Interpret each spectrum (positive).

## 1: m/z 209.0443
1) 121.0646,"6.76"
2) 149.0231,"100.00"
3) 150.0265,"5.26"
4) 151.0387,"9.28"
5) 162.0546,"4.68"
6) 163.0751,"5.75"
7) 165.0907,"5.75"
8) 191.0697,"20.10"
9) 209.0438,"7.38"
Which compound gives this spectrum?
Ion C10H9O5+, likely [M+H]+ of C10H8O5; structure open. Retention 1.4 min.
Peaks:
- 209.0438: C10H9O5+ (precursor)
- 151.0387: C8H7O3+ (loss of C2H2O2)
- 149.0231: C8H5O3+ (loss of C2H4O2)
- 121.0646: C8H9O+ (loss of C2O4)

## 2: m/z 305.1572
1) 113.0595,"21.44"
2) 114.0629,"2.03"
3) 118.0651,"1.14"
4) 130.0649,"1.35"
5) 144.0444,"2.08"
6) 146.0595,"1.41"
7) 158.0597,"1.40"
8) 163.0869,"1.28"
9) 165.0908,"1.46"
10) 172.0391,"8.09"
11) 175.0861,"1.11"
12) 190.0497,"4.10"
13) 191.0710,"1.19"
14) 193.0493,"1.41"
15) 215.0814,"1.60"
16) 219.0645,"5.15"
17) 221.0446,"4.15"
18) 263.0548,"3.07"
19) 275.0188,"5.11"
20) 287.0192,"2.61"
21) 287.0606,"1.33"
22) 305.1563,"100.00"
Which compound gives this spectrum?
By mass alone: 118.0651 C8H8N+, 113.0595 C6H9O2+. Retention 1.4 min.

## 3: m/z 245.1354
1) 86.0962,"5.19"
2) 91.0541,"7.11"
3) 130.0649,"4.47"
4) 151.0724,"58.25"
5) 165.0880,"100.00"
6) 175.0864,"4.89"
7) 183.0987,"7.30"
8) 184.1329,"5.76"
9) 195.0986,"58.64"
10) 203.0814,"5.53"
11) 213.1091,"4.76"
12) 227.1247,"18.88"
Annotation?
Best ion formula, uncertain: C8H17N6O3+. Retention 1.4 min.
Peaks:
- 227.1247: C8H15N6O2+ (loss of H2O)
- 213.1091: C7H13N6O2+ (loss of CH4O)
- 195.0986: C7H11N6O+ (loss of CH6O2)
- 183.0987: C6H11N6O+ (loss of C2H6O2)
- 165.0880: C6H9N6+ (loss of C2H8O3)
- 86.0962: C5H12N+ (loss of C3H5N5O3)
Candidates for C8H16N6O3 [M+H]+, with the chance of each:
- 30% COCNc1nc(NCO)nc(NCOC)n1
- 18% COCN(COC)c1nc(N)nc(NCO)n1
- 52% other

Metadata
MS platform: Q Exactive
Run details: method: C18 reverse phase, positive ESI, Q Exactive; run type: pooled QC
Study: Chemical and Genetic Fungal Diversity
